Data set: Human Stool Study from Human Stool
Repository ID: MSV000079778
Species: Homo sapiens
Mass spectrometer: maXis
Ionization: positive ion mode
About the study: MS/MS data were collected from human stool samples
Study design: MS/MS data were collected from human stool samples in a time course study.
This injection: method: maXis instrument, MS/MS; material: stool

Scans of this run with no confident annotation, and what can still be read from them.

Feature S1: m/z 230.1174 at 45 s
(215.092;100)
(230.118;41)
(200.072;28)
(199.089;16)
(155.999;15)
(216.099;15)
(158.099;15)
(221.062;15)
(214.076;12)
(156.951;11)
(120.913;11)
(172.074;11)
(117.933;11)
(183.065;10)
Best ion formula, uncertain: C14H16NO2+.

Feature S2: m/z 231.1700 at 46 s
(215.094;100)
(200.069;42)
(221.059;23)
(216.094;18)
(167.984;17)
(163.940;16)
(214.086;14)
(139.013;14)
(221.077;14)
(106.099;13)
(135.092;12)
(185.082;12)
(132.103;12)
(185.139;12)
Best ion formula, uncertain: C11H23N2O3+. This scan alone may not settle the call. Some main peaks are unassigned, so the spectrum may be mixed.

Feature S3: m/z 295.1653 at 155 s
(136.076;100) "C8H10NO+"
(119.048;24) "C8H7O+"
(195.104;17) "C11H15O3+"
(137.071;15) "C7H9N2O+"
(295.167;15) "precursor"
(129.101;15) "C6H13N2O+"
(179.018;12)
(128.103;12)
(197.126;12) "C10H17N2O2+"
(174.988;11)
(136.999;11)
(117.962;11)
(162.128;11) "C11H16N+"
(91.056;11) "C7H7+"
Best ion formula, uncertain: C15H23N2O4+.

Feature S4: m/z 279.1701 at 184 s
(120.080;100) "C8H10N+"
(103.054;18) "C8H7+"
(121.084;17)
(149.023;5) "C8H5O3+"
(121.027;3)
(91.053;3)
(104.058;3)
(211.116;3)
(277.177;2)
(136.080;2)
(204.124;2)
[M+H]+ of C15H22N2O3; a weak lead is 2-[[(2S)-2-amino-3-phenylpropanoyl]amino]hexanoic acid, CCCCC(NC(=O)C(N)Cc1ccccc1)C(=O)O or something close to it.

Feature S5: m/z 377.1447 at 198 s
(243.087;100)
(377.147;53) "precursor"
(216.072;32)
(120.082;27) "C8H10N+"
(244.087;26) "C16H10N3+"
(172.088;21)
(355.191;20)
(311.090;17)
(331.214;17)
(198.128;16) "C14H16N+"
(233.172;16)
(309.077;14)
(190.088;13) "C11H12NO2+"
(200.080;12) "C11H10N3O+"
[M+H]+ of C17H20N4O6; best candidate, uncertain: Riboflavin, Cc1cc2nc3c(=O)[nH]c(=O)nc-3n(CC(O)C(O)C(O)CO)c2cc1C.
Chance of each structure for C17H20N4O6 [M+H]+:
Riboflavin, Cc1cc2nc3c(=O)[nH]c(=O)nc-3n(CC(O)C(O)C(O)CO)c2cc1C (0.58)
Cc1ccc2c(nc3c(=O)[nH]c(=O)nc-3n2CC(O)C(O)C(O)CO)c1C (0.10)
Cc1cc2nc3[nH]c(=O)n(CC(O)C(O)C(O)CO)c(=O)c3nc2cc1C (0.04)
not listed (0.28)

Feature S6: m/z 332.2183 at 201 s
(173.128;100) "C8H17N2O2+"
(128.106;35) "C7H14NO+"
(174.135;14)
(201.119;13)
(120.079;12)
(313.197;8)
(194.136;8)
(273.059;7)
(287.145;7)
(114.960;7)
(152.084;7)
(232.034;7)
(227.113;7)
(171.162;7)
Likely formula C15H29N3O5 ([M+H]+, ion C15H30N3O5+). Likely class: Carboxylic acids and derivatives. This scan alone may not settle the call.

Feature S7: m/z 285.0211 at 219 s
(108.044;100) "C6H6NO+"
(156.011;88) "C6H6NO2S+ from *S(=O)(=O)c1ccc(N)cc1"
(130.016;14) "C4H5ClN3+ from *Nc1ccc(Cl)nn1"
(92.049;14) "C6H6N+ from *c1ccc(N)cc1"
(109.048;10)
(157.014;6)
(132.013;5)
(158.007;4)
(93.053;2)
Likely Sulfachloropyridazine, Nc1ccc(S(=O)(=O)Nc2ccc(Cl)nn2)cc1 (C10H9ClN4O2S, [M+H]+).
Chance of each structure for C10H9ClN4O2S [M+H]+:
Sulfachloropyridazine, Nc1ccc(S(=O)(=O)Nc2ccc(Cl)nn2)cc1 (0.81)
Sulfaclozine, Nc1ccc(S(=O)(=O)Nc2cncc(Cl)n2)cc1 (0.06)
not listed (0.13)

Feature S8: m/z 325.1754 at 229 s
(136.075;100) "C8H10NO+"
(164.070;94) "C9H10NO2+"
(182.078;32)
(165.053;29) "C9H9O3+"
(126.091;25) "C7H12NO+"
(137.058;19) "C3H9N2O4+"
(137.078;15)
(263.129;11) "C15H19O4+"
(200.094;11) "C9H14NO4+"
(129.111;10)
(280.200;10)
(156.015;10)
(167.160;9)
(216.925;9)
Best ion formula, uncertain: C16H25N2O5+. The call may need more than this one scan.
